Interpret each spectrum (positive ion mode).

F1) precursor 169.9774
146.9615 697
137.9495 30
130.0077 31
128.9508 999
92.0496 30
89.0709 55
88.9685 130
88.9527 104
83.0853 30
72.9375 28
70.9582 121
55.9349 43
Reads as inorganic or metal-containing ion. Confidence 0.80. Observed at 208 s.

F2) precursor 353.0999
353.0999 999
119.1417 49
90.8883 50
Ion formula probably C18H18NaO6+. This scan alone may not settle the call. Observed at 203 s.

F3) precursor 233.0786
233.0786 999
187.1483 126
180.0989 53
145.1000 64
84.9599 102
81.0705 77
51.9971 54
The ion is C11H14NaO4+. This scan alone may not settle the call. Observed at 204 s.

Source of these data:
Sample origin: Rattus
MS platform: Q Exactive
Preparation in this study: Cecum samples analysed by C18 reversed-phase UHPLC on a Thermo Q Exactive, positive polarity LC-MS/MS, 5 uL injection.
Material: cecum
Method: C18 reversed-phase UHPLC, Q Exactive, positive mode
Data set: SEED - Rat Cecum
Keywords: SEED, CMI, rat, cecum
